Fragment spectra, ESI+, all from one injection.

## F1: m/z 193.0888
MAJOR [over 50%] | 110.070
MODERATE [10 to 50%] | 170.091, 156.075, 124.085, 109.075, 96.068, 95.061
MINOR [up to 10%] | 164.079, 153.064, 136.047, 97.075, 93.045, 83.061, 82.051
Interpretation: Candidate ion formulas, none certain: C9H10FN4+ (score 0.22, explains 65%). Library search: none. RT = 0.2 min

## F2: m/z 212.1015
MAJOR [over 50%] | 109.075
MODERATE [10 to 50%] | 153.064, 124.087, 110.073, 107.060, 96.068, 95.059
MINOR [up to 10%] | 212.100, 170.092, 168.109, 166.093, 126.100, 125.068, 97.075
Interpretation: Likely N-Acetyl-3-methylhistidine, CC(=O)NC(Cc1cncn1C)C(=O)O (C9H13N3O3, [M+H]+). RT = 0.2 min.
Peak formulas, by exact mass: 95.059: C5H7N2+; 97.075: C5H9N2+; 107.060: C6H7N2+; 109.075: C6H9N2+; 124.087: C6H10N3+ loss of C3H4O3; 126.100: C6H12N3+ loss of C3H2O3; 153.064: C7H9N2O2+ loss of C2H5NO; 170.092: C7H12N3O2+ loss of C2H2O; 212.100: C9H14N3O3+ (precursor)
Possible structures for C9H13N3O3 [M+H]+ (probability): N-Acetyl-3-methylhistidine, CC(=O)NC(Cc1cncn1C)C(=O)O 78%; N-Acetyl-1-methyl-histidine, CC(=O)NC(Cc1cn(C)cn1)C(=O)O 3%; not listed 19%

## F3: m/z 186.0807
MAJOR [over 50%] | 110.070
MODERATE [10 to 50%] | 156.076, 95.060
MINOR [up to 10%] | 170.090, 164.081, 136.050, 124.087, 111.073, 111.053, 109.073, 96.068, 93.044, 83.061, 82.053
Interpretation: Low-mass fragments fit 95.060 C5H7N2+, 83.061 C4H7N2+. Candidate ion formulas, none certain: C6H12N5S+ (score 0.22, explains 58%). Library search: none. RT = 0.2 min

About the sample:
Source given for the study: food metagenome
MS platform: maXis
Run details: extract: ethanol-water (19:1); setting: solid material, frozen; material: Beef_steaks_and_meat_cooked; method: C18 reverse phase UHPLC, ESI positive, Bruker maXis impact HD
Study: GFOP - Food - Beverage - Data set 1
Tags: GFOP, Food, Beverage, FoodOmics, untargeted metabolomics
